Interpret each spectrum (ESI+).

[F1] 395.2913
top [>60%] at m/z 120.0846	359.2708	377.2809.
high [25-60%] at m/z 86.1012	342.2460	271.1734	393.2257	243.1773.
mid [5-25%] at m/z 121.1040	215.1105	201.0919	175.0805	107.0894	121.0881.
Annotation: Ion C22H39N2O4+, likely [M+H]+ of C22H38N2O4; structure open. Much of the strong signal is not assigned to this ion. Elutes at 4.0 min.

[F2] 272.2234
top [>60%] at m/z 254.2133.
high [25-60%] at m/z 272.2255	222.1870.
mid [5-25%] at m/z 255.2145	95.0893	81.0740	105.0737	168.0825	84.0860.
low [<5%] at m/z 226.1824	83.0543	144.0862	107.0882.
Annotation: Best ion formula, uncertain: C15H30NO3+. A better scan would help confirm this. (p = 0.70). Elutes at 3.8 min.
Peak formulas, by exact mass: 272.2255 = C15H30NO3+ (precursor); 254.2133 = C15H28NO2+; 226.1824 = C13H24NO2+; 222.1870 = C14H24NO+

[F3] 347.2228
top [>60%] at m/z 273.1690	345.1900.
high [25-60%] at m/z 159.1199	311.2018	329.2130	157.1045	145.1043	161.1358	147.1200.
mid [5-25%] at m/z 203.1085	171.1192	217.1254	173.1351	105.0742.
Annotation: Ion formula C21H31O4+; adduct and structure open. Elutes at 4.0 min.

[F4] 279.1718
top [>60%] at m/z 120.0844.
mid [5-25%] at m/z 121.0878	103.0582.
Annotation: Best ion formula, uncertain: C15H23N2O3+. A better scan would help confirm this. Much of the strong signal is not assigned to this ion. Elutes at 3.9 min.

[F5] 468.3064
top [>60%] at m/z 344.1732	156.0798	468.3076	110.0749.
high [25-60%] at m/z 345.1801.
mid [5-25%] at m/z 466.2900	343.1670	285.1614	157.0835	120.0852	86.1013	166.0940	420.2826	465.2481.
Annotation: Best ion formula, uncertain: C24H42N3O6+. A better scan would help confirm this. (p = 0.64). Elutes at 4.1 min.

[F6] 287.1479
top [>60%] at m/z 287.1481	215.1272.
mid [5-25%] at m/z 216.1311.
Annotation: Ion C12H24NaO6+, likely [M+Na]+ of C12H24O6; structure open. Class: Carboxylic acids and derivatives. A better scan would help confirm this. (p = 0.79). Elutes at 3.6 min.
Peak formulas, by exact mass: 287.1481 = C12H24NaO6+ (precursor); 215.1272 = C9H20NaO4+
Chance of each structure for C12H24O6 [M+Na]+: 0.35 3-[2-[2-(2-propoxyethoxy)ethoxy]ethoxy]propanoic acid, CCCOCCOCCOCCOCCC(=O)O; 0.65 not listed

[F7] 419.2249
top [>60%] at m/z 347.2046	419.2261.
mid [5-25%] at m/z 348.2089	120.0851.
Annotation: Ion C18H36NaO9+, likely [M+Na]+ of C18H36O9; structure open. Class: Carboxylic acids and derivatives. (p = 0.86). Elutes at 4.0 min.
Peak formulas, by exact mass: 419.2261 = C18H36NaO9+ (precursor); 347.2046 = C15H32NaO7+
Chance of each structure for C18H36O9 [M+Na]+: 0.06 CCCOCCOCCOCCOCCOCCOCCOCCC(=O)O; 0.04 O=C(O)CCOCCCOCCCOCCCOCCCOCC(O)CO (in silico); 0.04 CC(C)OCCOCCOCCOCCOCCOCCOCCC(=O)O; 0.03 COCCOCCOCCOCCOCCCOCCCOCCC(=O)O (in silico); 0.83 not listed

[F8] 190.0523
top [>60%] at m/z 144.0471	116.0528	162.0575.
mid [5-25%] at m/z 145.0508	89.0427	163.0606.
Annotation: Tentatively Kynurenic acid, O=C(O)c1cc(=O)c2ccccc2[nH]1 (C10H7NO3, [M+H]+). Class: Quinolines and derivatives. (p = 0.60). Elutes at 3.7 min.
Peak formulas, by exact mass: 162.0575 = C9H8NO2+; 144.0471 = C9H6NO+
Chance of each structure for C10H7NO3 [M+H]+: 0.60 Kynurenic acid, O=C(O)c1cc(=O)c2ccccc2[nH]1; 0.05 8-hydroxy-2-quinolinecarboxylic acid, O=C(O)c1ccc2cccc(O)c2n1; 0.35 not listed

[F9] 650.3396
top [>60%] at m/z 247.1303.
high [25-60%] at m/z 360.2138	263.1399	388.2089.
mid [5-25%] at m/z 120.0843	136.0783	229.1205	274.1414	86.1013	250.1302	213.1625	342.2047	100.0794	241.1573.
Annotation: Ion C31H48N5O10+, likely [M+H]+ of C31H47N5O10; structure open. (p = 0.78). Elutes at 3.8 min.
Peak formulas, by exact mass: 274.1414 = C11H20N3O5+; 247.1303 = C10H19N2O5+; 241.1573 = C12H21N2O3+; 229.1205 = C10H17N2O4+; 213.1625 = C11H21N2O2+; 136.0783 = C8H10NO+

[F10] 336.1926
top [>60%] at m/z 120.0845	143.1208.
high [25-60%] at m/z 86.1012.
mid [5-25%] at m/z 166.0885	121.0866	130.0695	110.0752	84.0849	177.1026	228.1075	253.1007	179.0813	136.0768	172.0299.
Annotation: Ion formula C17H26N3O4+; adduct and structure open. Much of the strong signal is not assigned to this ion. Elutes at 3.6 min.

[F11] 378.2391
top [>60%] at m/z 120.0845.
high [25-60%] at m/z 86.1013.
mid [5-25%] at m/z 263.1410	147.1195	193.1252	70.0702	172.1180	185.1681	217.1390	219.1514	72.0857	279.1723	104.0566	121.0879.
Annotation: Best ion formula, uncertain: C20H32N3O4+. Much of the strong signal is not assigned to this ion. Elutes at 3.7 min.

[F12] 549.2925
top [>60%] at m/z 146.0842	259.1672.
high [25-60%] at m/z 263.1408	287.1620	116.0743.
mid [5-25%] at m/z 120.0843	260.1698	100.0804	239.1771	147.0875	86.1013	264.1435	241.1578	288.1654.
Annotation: Best ion formula, uncertain: C27H41N4O8+. (p = 0.63). Elutes at 3.8 min.
Peak formulas, by exact mass: 287.1620 = C13H23N2O5+; 263.1408 = C14H19N2O3+; 259.1672 = C12H23N2O4+; 241.1578 = C12H21N2O3+; 239.1771 = C13H23N2O2+

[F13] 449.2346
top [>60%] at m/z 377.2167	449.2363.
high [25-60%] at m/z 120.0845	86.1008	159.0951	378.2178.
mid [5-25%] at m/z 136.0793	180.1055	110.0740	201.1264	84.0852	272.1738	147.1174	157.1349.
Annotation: Formula: undetermined. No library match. Elutes at 3.9 min.

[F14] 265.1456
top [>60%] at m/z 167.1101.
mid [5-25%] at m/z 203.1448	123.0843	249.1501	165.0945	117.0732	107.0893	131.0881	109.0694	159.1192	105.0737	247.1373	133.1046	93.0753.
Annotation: Mass differences fit H2O to 247.1373, C5H8O4 to 133.1046. Formula: undetermined. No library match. Elutes at 4.0 min.

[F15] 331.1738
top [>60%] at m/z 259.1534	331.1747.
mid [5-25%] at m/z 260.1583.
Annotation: Tentative formulas, best first: C20H27O2S+ (68% of fragment height). The first would be C20H26O2S as [M+H]+. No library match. Elutes at 3.8 min.

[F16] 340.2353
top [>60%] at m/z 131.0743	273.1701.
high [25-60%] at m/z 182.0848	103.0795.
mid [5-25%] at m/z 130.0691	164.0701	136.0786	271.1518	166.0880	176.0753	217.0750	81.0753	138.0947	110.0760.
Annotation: Best ion formula, uncertain: C15H34NO7+. This ion alone may not settle the call. (p = 0.82). Elutes at 4.1 min.
Peak formulas, by exact mass: 273.1701 = C14H25O5+; 166.0880 = C9H12NO2+

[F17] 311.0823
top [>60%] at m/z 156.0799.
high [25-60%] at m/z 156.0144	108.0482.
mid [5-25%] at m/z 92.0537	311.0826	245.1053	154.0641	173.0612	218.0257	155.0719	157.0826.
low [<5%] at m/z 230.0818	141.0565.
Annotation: [M+H]+ of C12H14N4O4S, probably Sulfadimethoxine, COc1cc(NS(=O)(=O)c2ccc(N)cc2)nc(OC)n1. Class: Benzene and substituted derivatives. (p = 0.79). Elutes at 4.1 min.
Peak formulas, by exact mass: 311.0826 = C12H15N4O4S+ (precursor); 245.1053 = C12H13N4O2+; 218.0257 = C6H8N3O4S+ from *S(=O)(=O)Nc1cc(OC)nc(OC)n1; 156.0144 = C6H6NO2S+ from *S(=O)(=O)c1ccc(N)cc1; 155.0719 = C8H11O3+; 141.0565 = C7H9O3+; 108.0482 = C3H10NOS+; 92.0537 = C3H10NS+
Chance of each structure for C12H14N4O4S [M+H]+: 0.79 Sulfadimethoxine, COc1cc(NS(=O)(=O)c2ccc(N)cc2)nc(OC)n1; 0.09 sulphamoprine, COc1cc(OC)nc(NS(=O)(=O)c2ccc(N)cc2)n1; 0.05 Sulfadoxine, COc1ncnc(NS(=O)(=O)c2ccc(N)cc2)c1OC; 0.07 not listed

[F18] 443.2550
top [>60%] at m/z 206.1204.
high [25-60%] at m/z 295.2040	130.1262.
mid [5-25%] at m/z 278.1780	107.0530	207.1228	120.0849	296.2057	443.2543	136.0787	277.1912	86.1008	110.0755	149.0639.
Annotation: Ion C25H35N2O5+, likely [M+H]+ of C25H34N2O5; structure open. (p = 0.78). Elutes at 3.9 min.
Peak formulas, by exact mass: 295.2040 = C16H27N2O3+; 278.1780 = C16H24NO3+; 206.1204 = C12H16NO2+
Chance of each structure for C25H34N2O5 [M+H]+: 0.18 O=C(CCc1ccc(O)cc1)NCCCN(CCCCO)C(=O)CCc1ccc(O)cc1 (in silico); 0.82 not listed

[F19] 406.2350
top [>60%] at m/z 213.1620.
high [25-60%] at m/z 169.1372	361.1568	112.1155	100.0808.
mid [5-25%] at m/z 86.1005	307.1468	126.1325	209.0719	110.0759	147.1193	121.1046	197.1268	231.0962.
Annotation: Best ion formula, uncertain: C21H32N3O5+. A better scan would help confirm this. Much of the strong signal is not assigned to this ion. Elutes at 4.1 min.

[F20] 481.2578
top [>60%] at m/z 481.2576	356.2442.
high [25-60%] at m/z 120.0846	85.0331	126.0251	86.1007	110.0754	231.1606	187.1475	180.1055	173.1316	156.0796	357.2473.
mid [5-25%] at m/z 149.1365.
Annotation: Ion C21H41N2O8S+, likely [M+H]+ of C21H40N2O8S; structure open. A better scan would help confirm this. (p = 0.85). Elutes at 3.9 min.
Peak formulas, by exact mass: 481.2576 = C21H41N2O8S+ (precursor); 356.2442 = C19H34NO5+; 231.1606 = C12H23O4+; 187.1475 = C9H19N2O2+; 180.1055 = C7H18NO2S+; 173.1316 = C8H17N2O2+; 120.0846 = C5H14NS+
Chance of each structure for C21H40N2O8S [M+H]+: 0.18 C[N+](C)(C)CC(CC(=O)[O-])OC(=O)CCCCCCCCCCC(=O)NCCS(=O)(=O)O (in silico); 0.82 not listed

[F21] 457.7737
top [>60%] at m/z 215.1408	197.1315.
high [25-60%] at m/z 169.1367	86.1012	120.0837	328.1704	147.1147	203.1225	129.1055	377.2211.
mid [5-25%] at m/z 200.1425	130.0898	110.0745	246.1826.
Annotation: Formula: undetermined. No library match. Elutes at 3.6 min.

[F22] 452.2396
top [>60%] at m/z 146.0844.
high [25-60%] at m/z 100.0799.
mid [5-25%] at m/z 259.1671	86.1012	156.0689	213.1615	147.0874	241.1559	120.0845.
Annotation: Ion C22H34N3O7+, likely [M+H]+ of C22H33N3O7; structure open. Class: Carboxylic acids and derivatives. (p = 0.89). Elutes at 3.6 min.
Peak formulas, by exact mass: 259.1671 = C12H23N2O4+; 241.1559 = C12H21N2O3+; 213.1615 = C11H21N2O2+

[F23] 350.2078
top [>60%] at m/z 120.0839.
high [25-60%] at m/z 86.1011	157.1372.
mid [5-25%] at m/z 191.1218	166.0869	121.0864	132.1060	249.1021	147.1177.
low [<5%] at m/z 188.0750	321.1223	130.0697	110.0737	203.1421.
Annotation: Ion formula C18H28N3O4+; adduct and structure open. A better scan would help confirm this. Much of the strong signal is not assigned to this ion. Elutes at 3.6 min.

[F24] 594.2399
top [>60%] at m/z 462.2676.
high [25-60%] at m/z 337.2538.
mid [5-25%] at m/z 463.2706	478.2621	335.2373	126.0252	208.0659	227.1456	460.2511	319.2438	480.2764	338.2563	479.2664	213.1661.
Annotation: Best ion formula, uncertain: C26H44NO10S2+. Class: Steroids and steroid derivatives. (p = 0.64). Elutes at 4.1 min.
Peak formulas, by exact mass: 337.2538 = C24H33O+; 335.2373 = C24H31O+; 319.2438 = C24H31+; 227.1456 = C16H19O+; 213.1661 = C16H21+; 208.0659 = C7H14NO4S+
Chance of each structure for C26H43NO10S2 [M+H]+: 0.30 CC(CCC(=O)NCCS(=O)(=O)O)C1CCC2C3C(O)C=C4CC(OS(=O)(=O)O)CCC4(C)C3CC(O)C12C; 0.70 not listed

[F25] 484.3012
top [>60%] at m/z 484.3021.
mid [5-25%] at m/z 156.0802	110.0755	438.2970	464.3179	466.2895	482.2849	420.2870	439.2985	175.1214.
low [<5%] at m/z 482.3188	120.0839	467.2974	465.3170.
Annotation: Mass differences fit CH2O2 to 438.2970, CH2O2 + H2O to 420.2870. Formula: undetermined. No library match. Elutes at 4.0 min.

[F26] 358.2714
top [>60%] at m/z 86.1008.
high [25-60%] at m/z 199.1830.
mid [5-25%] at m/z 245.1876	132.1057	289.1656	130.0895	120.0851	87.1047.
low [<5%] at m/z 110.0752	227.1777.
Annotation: Best ion formula, uncertain: C18H36N3O4+. Much of the strong signal is not assigned to this ion. Elutes at 3.7 min.

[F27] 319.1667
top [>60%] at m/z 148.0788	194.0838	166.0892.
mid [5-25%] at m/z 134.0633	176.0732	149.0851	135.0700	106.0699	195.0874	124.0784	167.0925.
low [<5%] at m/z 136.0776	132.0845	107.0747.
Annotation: Ion C17H23N2O4+, likely [M+H]+ of C17H22N2O4; structure open. (p = 0.89). Elutes at 4.1 min.
Peak formulas, by exact mass: 194.0838 = C10H12NO3+; 176.0732 = C10H10NO2+; 166.0892 = C9H12NO2+; 136.0776 = C8H10NO+; 124.0784 = C7H10NO+

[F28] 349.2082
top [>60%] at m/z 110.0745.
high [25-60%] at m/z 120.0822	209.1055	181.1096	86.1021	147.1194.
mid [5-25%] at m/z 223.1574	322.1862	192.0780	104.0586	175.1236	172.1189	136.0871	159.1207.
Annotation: Formula: undetermined. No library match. Elutes at 3.8 min.

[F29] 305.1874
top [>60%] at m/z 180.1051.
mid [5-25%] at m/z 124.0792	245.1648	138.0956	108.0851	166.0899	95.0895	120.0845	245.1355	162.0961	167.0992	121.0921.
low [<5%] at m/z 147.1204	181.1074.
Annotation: Tentative formulas, best first: C17H25N2O3+ (38% of fragment height). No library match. Elutes at 4.0 min.

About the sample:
Species: Mus musculus
Mass spectrometer: impact
Treatment: Trypanosoma cruzi infection (CL+Luc)
Latitude and longitude as deposited: 32.84 N, 117.26 W
Health: Chagas disease (infected)
Method: LC-MS C18 positive ESI, maXis Impact
Extract: 50% methanol
Material: feces
Infection phase: post
Time: day 64 post-infection
Keywords: Chagas, fecal, Trypanosoma cruzi
MassIVE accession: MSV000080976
